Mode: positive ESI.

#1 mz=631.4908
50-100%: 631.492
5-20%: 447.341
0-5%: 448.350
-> Ion formula probably C37H68NaO6+. This ion alone may not settle the call. Retention time: 502 s.

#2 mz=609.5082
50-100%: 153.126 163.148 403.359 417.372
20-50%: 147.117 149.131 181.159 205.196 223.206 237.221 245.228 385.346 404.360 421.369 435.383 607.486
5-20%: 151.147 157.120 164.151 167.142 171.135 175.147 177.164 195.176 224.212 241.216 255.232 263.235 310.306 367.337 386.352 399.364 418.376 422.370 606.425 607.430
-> Ion formula probably C37H69O6+. Retention time: 438 s.

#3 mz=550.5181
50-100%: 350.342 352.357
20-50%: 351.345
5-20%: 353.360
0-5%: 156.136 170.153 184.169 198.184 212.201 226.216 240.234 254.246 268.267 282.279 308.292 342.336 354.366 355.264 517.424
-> Formula candidates: C35H68NO3+ (score 0.66, explains 59%). The first would be C35H67NO3 as [M+H]+. Assuming C35H68NO3+: fragment formulas: 352.357 C23H46NO+, 350.342 C23H44NO+. Retention time: 438 s.

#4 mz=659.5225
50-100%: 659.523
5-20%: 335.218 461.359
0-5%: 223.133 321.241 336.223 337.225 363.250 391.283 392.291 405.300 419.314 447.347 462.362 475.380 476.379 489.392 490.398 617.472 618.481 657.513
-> Ion formula probably C39H72NaO6+. This scan alone may not settle the call. Retention time: 490 s.
Annotated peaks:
- 659.523: precursor
- 617.472: C36H66NaO6+ (C3H6 lost)
- 489.392: C31H53O4+
- 447.347: C28H47O4+
- 419.314: C26H43O4+
- 405.300: C25H41O4+
- 391.283: C24H39O4+
- 363.250: C20H36NaO4+
- 335.218: C18H32NaO4+
- 321.241: C20H33O3+

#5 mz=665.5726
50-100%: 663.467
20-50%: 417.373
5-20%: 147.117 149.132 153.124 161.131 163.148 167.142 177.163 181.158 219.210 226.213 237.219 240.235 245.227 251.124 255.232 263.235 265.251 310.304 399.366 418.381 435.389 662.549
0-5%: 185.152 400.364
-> Ion formula probably C41H77O6+. Retention time: 498 s.

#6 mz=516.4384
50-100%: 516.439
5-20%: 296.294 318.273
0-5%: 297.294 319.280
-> Likely formula C31H59NO3 ([M+Na]+, ion C31H59NNaO3+). This ion alone may not settle the call. Retention time: 438 s.
Annotated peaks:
- 516.439: precursor
- 296.294: C19H38NO+

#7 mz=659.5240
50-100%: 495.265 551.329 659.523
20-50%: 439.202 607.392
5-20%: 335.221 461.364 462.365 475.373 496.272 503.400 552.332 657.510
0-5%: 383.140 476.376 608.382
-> Ion formula probably C39H72NaO6+. This scan alone may not settle the call. Much of the strong signal is not assigned to this ion. Retention time: 465 s.

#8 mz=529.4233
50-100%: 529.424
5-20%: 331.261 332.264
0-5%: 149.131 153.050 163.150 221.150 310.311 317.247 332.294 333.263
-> Tentatively 7-[(9Z,12Z)-octadeca-9,12-dienoyl]oxytetradecanoic acid, CCCCCC=CCC=CCCCCCCCC(=O)OC(CCCCCCC)CCCCCC(=O)O or a related isomer (C32H58O4, [M+Na]+). Likely class: Fatty Acyls. This ion alone may not settle the call. Retention time: 444 s.
Annotated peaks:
- 529.424: precursor
- 317.247: C21H33O2+
- 221.150: C12H22NaO2+
- 149.131: C11H17+

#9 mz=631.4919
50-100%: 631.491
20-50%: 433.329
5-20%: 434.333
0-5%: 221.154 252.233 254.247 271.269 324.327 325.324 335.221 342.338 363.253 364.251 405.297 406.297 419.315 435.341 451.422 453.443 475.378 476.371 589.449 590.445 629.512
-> Ion formula probably C39H67O6+. Retention time: 487 s.
Annotated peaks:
- 631.491: precursor
- 475.378: C30H51O4+
- 433.329: C27H45O4+
- 419.315: C26H43O4+
- 405.297: C25H41O4+
- 363.253: C22H35O4+
- 335.221: C20H31O4+

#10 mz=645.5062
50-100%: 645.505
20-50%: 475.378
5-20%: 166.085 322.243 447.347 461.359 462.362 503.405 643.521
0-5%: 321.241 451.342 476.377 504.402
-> Ion formula probably C38H70NaO6+. This scan alone may not settle the call. Retention time: 448 s.
Annotated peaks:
- 645.505: precursor
- 503.405: C30H56NaO4+
- 475.378: C30H51O4+
- 451.342: C27H47O5+
- 447.347: C28H47O4+
- 321.241: C20H33O3+
Structure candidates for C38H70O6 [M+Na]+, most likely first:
- CCCCCCC(O)CC=CCCCCCCCC(=O)OCCOC(=O)CCCCCCCC=CCC(O)CCCCCC: 15%
- something else: 85%

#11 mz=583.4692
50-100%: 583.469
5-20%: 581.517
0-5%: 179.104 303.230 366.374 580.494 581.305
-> Ion formula probably C36H64NaO4+. This scan alone may not settle the call. Retention time: 498 s.

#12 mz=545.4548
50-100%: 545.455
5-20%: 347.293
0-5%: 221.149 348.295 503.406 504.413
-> Ion formula probably C33H62NaO4+. This scan alone may not settle the call. Retention time: 473 s.
Annotated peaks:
- 545.455: precursor
- 503.406: C30H56NaO4+ (C3H6 lost)
- 347.293: C23H39O2+

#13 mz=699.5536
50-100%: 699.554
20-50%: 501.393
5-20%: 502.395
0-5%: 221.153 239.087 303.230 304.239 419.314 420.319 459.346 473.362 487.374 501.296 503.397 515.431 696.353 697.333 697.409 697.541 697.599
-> Ion formula probably C42H76NaO6+. Retention time: 488 s.
Annotated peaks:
- 699.554: precursor
- 501.393: C32H53O4+
- 303.230: C20H31O2+

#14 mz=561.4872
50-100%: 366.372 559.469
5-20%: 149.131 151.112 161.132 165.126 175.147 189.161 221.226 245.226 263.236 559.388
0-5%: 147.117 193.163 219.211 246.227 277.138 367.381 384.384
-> Ion formula probably C36H65O4+. Retention time: 499 s.

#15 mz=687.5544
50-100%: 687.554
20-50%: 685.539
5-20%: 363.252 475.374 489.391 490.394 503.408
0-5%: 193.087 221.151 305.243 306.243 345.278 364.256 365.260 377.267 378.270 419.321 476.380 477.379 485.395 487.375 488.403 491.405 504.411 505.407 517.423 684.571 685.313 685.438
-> Ion formula probably C41H76NaO6+. This scan alone may not settle the call. Retention time: 496 s.
Annotated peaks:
- 687.554: precursor
- 503.408: C32H55O4+
- 487.375: C29H52NaO4+
- 475.374: C28H52NaO4+
- 363.252: C22H35O4+
- 345.278: C23H37O2+
- 221.151: C12H22NaO2+

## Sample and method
MS platform: maXis
This injection: material: synthetic acyl ester mixture with fatty acid C12:1; method: LC-MS/MS, maXis Q-ToF, positive mode; run type: standard
Project: Synthetic mixtures of acyl esters
MassIVE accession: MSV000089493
